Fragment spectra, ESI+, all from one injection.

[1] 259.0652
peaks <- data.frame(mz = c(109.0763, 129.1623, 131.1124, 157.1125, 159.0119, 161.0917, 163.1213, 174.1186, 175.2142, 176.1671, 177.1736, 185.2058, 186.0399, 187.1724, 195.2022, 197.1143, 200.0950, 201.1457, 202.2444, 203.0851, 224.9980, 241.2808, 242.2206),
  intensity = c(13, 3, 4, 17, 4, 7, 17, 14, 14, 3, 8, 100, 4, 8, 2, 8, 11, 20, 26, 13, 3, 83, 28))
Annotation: No formula scored well. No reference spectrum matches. RT = 5270 s

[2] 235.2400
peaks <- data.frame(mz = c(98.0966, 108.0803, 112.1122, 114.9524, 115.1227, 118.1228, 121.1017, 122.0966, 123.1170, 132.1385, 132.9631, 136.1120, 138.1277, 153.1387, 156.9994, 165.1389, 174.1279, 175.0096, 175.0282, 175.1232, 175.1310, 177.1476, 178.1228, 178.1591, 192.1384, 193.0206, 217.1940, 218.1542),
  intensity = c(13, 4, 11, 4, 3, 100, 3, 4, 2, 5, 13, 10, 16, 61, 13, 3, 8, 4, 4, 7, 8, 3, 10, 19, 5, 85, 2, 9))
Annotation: The ion at 118.1228 would be the monomer if this is a proton-bound dimer. Small ions: 132.1385 C7H18NO+, 118.1228 C6H16NO+. No formula scored well. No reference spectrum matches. RT = 5401 s

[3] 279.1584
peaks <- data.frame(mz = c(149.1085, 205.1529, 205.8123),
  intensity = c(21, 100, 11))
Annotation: Best ion formula, uncertain: C16H23O4+. Much of the strong signal is not assigned to this ion. RT = 4334 s

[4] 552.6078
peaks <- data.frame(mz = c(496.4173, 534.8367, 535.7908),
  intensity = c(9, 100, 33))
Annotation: Best ion formula, uncertain: C37H78NO+. RT = 5365 s

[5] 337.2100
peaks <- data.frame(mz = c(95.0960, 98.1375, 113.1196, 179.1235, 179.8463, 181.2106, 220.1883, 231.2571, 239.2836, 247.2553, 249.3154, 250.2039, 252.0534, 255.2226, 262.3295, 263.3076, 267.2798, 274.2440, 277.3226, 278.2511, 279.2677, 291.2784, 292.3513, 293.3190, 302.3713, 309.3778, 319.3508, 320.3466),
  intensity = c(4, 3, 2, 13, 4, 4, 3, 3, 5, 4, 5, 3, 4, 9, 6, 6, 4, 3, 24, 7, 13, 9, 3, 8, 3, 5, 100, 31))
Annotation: Best ion formula, uncertain: C18H29N2O4+. A better scan would help confirm this. Much of the strong signal is not assigned to this ion. RT = 5143 s

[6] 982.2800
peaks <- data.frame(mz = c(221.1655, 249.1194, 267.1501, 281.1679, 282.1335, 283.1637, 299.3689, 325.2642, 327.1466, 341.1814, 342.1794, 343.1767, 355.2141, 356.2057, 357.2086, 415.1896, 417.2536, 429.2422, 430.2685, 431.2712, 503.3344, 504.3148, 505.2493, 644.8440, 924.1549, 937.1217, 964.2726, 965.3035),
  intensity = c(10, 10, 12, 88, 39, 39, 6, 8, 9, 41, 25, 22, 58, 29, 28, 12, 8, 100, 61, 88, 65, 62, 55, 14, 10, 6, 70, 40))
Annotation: Likely siloxane background ion. A better scan would help confirm this. (p = 0.93). RT = 4065 s

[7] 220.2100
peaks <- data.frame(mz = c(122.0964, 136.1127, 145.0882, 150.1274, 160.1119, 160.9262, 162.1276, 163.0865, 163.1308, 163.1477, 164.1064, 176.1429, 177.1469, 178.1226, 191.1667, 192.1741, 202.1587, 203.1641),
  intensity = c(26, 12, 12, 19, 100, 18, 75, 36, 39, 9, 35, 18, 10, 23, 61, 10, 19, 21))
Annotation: No formula scored well. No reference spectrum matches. RT = 4987 s

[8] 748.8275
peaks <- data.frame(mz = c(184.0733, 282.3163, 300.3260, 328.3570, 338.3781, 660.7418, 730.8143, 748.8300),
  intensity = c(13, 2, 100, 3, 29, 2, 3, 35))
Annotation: Candidate ion formulas, none certain: C51H106NO+ 0.85. Assuming C51H106NO+: fragment formulas: 338.3781 C23H48N+, 300.3260 C19H42NO+. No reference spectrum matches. RT = 4592 s

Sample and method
Species: Homo sapiens
Instrument: LTQ Orbitrap Velos
Preparation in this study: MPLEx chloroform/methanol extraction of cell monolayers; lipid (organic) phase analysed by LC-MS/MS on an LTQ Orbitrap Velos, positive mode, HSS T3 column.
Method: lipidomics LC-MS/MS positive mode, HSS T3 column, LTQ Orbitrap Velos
Time: 48 h
Material: primary human airway epithelial cells
Treatment: mock infection
Study: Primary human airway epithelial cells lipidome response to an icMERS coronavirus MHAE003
